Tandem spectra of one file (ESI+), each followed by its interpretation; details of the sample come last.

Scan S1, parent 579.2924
95.0859 8 C7H11+
98.9839 16 H4O4P+
107.0875 4
109.0976 4
121.1014 5 C9H13+
123.1155 4 C9H15+
133.1000 4 C10H13+
135.1183 3
149.1315 6 C11H17+
155.0099 100 C3H8O5P+
161.1360 4
163.1492 5
175.1473 7 C13H19+
245.2266 9 C18H29+
263.2358 24 C18H31O+
317.0641 9 C16H13O7+
337.2735 35 C21H37O3+
338.2776 12
Result: Best ion formula, uncertain: C27H48O11P+. Class: Glycerophospholipids. Elutes at 6.6 min.

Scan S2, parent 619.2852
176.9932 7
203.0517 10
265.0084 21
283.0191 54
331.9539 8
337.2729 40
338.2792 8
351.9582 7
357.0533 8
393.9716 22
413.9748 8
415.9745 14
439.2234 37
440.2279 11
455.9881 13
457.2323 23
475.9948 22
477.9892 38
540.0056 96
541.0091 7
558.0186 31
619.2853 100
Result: Composition C27H49NaO12P+; not identified further. Elutes at 6.6 min.

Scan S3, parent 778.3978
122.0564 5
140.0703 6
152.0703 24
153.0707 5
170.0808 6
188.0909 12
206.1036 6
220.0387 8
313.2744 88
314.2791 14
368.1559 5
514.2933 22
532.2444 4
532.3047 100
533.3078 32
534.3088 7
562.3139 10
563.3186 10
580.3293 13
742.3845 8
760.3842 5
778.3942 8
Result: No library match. No confident formula. Fragments with one fitting formula: 170.0808 C8H12NO3+, 152.0703 C8H10NO2+, 140.0703 C7H10NO2+. Elutes at 6.6 min.

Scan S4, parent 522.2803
98.9850 5
133.1013 6 C10H13+
155.0100 12 C3H8O5P+
167.9806 6
173.0195 17 C3H10O6P+
184.0745 14 C12H10NO+
185.9901 6
337.2162 6 C23H29O2+
337.2740 100 C21H37O3+
338.2795 23
350.2683 11 C21H36NO3+
351.2793 5
Result: A weak lead: LPS 18:2, C24H44NO9P, [M+H]+. Elutes at 6.7 min.

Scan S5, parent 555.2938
95.0885 5
98.9829 14 H4O4P+
109.0982 3
155.0101 100 C3H8O5P+
156.0116 5
239.2372 14 C16H31O+
240.2395 4
313.2753 27
314.2769 10
317.0657 5
393.2395 3
473.1985 10
Result: Probably LPI 16:0, C25H49O12P, as [M+H-H2O]+. Elutes at 6.8 min.

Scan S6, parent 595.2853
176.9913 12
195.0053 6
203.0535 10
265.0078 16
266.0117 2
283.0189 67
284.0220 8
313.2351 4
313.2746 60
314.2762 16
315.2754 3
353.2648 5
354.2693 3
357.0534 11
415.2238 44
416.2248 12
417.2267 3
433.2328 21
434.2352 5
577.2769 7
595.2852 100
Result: Probably LPI 16:0, C25H49O12P, as [M+Na]+. Elutes at 6.8 min.

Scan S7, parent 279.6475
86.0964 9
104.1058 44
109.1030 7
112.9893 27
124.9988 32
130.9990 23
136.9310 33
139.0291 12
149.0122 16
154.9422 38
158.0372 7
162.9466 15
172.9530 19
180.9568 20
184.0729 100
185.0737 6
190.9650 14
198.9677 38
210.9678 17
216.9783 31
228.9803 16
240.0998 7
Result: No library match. No confident formula. Elutes at 6.8 min.

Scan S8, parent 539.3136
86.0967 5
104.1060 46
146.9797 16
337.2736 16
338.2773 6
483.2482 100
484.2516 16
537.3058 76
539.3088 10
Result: Best ion formula, uncertain: C29H48O7P+. This ion alone may not settle the call. Some main peaks are unassigned, so the spectrum may be mixed. Elutes at 6.9 min.

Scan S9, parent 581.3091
83.0861 3
98.9838 10 H4O4P+
121.0987 4
135.1165 7 C10H15+
155.0100 100 C3H8O5P+
247.2438 7
265.2521 19 C18H33O+
266.2534 5
317.0627 6
339.2885 37 C21H39O3+
340.2927 7
Result: A weak lead: LPI 18:1, C27H51O12P, [M+H-H2O]+. Elutes at 6.9 min.

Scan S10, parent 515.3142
86.0954 7
104.1053 31
105.1112 4
146.9823 13
184.0724 7
313.2707 19
314.2745 5
459.2493 100 C28H36NaO4+ (loss of C4H8)
460.2530 18
478.3357 5
Result: Best ion formula, uncertain: C32H44NaO4+. This ion alone may not settle the call. Elutes at 7.0 min.

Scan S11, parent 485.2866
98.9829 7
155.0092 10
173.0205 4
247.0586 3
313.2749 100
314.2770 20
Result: Best ion formula, uncertain: C22H46O9P+. This ion alone may not settle the call. Elutes at 7.1 min.

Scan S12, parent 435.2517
81.0693 8 C6H9+
95.0853 11 C7H11+
98.9847 28 H4O4P+
107.0834 7
109.1006 22 C8H13+
121.0989 7
123.1158 10 C9H15+
133.1021 10
135.1169 4 C10H15+
137.1317 11 C10H17+
147.1175 6
149.1319 5 C11H17+
155.0095 64 C3H8O5P+
161.1323 7 C12H17+
163.1475 8 C12H19+
173.0190 20
175.1470 6 C13H19+
245.2272 14
263.2372 22 C18H31O+
264.2459 6
337.2737 100 C21H37O3+ (loss of H3PO4)
338.2768 26
Result: A weak lead: LPA 18:2, C21H39O7P, [M+H]+. Elutes at 7.1 min.

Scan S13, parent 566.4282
86.0962 12 C5H12N+
199.1805 50 C11H23N2O+
200.1837 7
227.1751 100 C12H23N2O2+
228.1777 15
267.2426 8 C16H31N2O+
295.2377 10 C17H31N2O2+
340.2599 51
341.2631 12
408.3237 4 C28H42NO+
425.3489 8
453.3432 13
454.3484 4
Result: [M+H]+ of C30H55N5O5; a weak lead is Viscumamide, CCC(C)C1NC(=O)C(CC(C)C)NC(=O)C(C(C)CC)NC(=O)C(CC(C)C)NC(=O)C(CC(C)C)NC1=O or something close to it. Class: Carboxylic acids and derivatives. Elutes at 7.2 min.
Chance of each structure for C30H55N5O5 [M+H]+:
- 19% CC(C)CC1NC(=O)C(CC(C)C)NC(=O)C(CC(C)C)NC(=O)C(CC(C)C)NC(=O)C(CC(C)C)NC1=O
- 13% Viscumamide, CCC(C)C1NC(=O)C(CC(C)C)NC(=O)C(C(C)CC)NC(=O)C(CC(C)C)NC(=O)C(CC(C)C)NC1=O
- 7% Clavatustide C, CCC(C)C1NC(=O)C(CC(C)C)NC(=O)C(CC(C)C)NC(=O)C(CC(C)C)NC(=O)C(C(C)CC)NC1=O
- 7% Cyclo-(L-Ile-Leu-Leu-Leu-Leu), CCC(C)C1NC(=O)C(CC(C)C)NC(=O)C(CC(C)C)NC(=O)C(CC(C)C)NC(=O)C(CC(C)C)NC1=O
- 54% none of these

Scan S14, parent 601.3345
98.9833 4 H4O4P+
155.0102 13 C3H8O5P+
173.0188 5
261.0378 3
267.2742 3
335.0769 4
341.3055 100 C21H41O3+
342.3089 25
343.3110 4
Result: Probably LPI 18:0, C27H53O12P, as [M+H]+. Elutes at 7.4 min.

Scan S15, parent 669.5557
184.0729 28 C10H11NNaO+
346.2705 100 C20H37NNaO2+
347.2790 18
348.2778 4
575.5067 3
622.0380 12
623.0327 3
Result: Best ion formula, uncertain: C40H74N2NaO4+. Elutes at 7.7 min.

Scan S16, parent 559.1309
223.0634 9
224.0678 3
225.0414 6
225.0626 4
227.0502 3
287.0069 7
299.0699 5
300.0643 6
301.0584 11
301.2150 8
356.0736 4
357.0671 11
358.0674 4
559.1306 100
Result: Likely siloxane background ion. A better scan would help confirm this. Elutes at 8.9 min.

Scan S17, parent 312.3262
88.0738 3
102.0904 7 C5H12NO+
256.2635 90 C16H34NO+ (loss of C4H8)
257.2652 16
312.3258 100 precursor
Result: C20H42NO+; most likely C20H41NO as [M+H]+. No structure assigned. Elutes at 9.3 min.
Chance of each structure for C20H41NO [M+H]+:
- 9% Palmitamide, N-isobutyl-, CCCCCCCCCCCCCCCC(=O)NCC(C)C
- 8% N-butylhexadecanamide, CCCCCCCCCCCCCCCC(=O)NCCCC
- 83% none of these

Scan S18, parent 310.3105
72.0803 3 C4H10N+
99.0378 2
310.3112 100 precursor
Result: C20H40NO+; most likely C20H39NO as [M+H]+. No structure assigned. A better scan would help confirm this. Elutes at 9.4 min.
Chance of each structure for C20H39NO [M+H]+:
- 28% 1-Hexadecanoylpyrrolidine, CCCCCCCCCCCCCCCC(=O)N1CCCC1
- 4% 1-(3,7-dimethyldodecyl)azepan-2-one, CCCCCC(C)CCCC(C)CCN1CCCCCC1=O
- 68% none of these

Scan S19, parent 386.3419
103.0520 4
105.0690 100 C8H9+
106.0733 11
122.0963 17 C8H12N+
123.0981 4
148.0749 6 C9H10NO+
386.3427 40 precursor
Result: A weak lead: FA 18:1 amide of phenethylamine, C26H43NO, [M+H]+. Elutes at 9.5 min.

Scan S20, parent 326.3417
88.0755 2
102.0911 2 C5H12NO+
256.2636 52 C16H34NO+ (loss of C5H10)
257.2668 9
326.3423 100 precursor
Result: C21H44NO+; most likely C21H43NO as [M+H]+. No structure assigned. Class: Fatty Acyls. Elutes at 9.5 min.
Chance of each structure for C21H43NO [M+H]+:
- 16% amylamine-C16:0, CCCCCCCCCCCCCCCC(=O)NCCCCC
- 10% N-(3-methylbutyl)hexadecanamide, CCCCCCCCCCCCCCCC(=O)NCCC(C)C
- 6% CCCCCCCCCCCCCCCC(=O)NCC(C)CC (in silico)
- 68% none of these

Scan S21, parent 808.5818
86.0933 7
95.0840 6
146.9808 89 C2H5NaO4P+
184.0737 47
207.9997 8
265.2586 5
467.2549 5
603.5390 29
604.5375 12
605.5432 9
625.5158 48
626.5239 13
627.5095 6
749.4225 6
749.5084 53 C41H75NaO8P+ (loss of C3H9N)
750.5140 22
751.5251 15
808.5828 100 precursor
Result: Composition C44H84NNaO8P+; not identified further. Class: Glycerophospholipids. Elutes at 9.8 min.

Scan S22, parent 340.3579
88.0747 3
102.0904 5 C5H12NO+
284.2951 99 C18H38NO+ (loss of C4H8)
285.2981 17
340.3574 100 precursor
Result: [M+H]+ of C22H45NO; a weak lead is N-butyloctadecanamide, CCCCCCCCCCCCCCCCCC(=O)NCCCC or something close to it. Elutes at 9.9 min.
Chance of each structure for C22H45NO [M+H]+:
- 13% N-butyloctadecanamide, CCCCCCCCCCCCCCCCCC(=O)NCCCC
- 87% none of these

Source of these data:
Source given for the study: food metagenome
Acquired on: maXis
Study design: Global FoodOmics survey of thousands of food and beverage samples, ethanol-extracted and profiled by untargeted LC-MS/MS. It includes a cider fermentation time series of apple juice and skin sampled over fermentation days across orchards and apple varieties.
Material: food
Method: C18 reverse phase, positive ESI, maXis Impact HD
Extract: ethanol-water
Title: GFOP - Food - Plate1-26;28
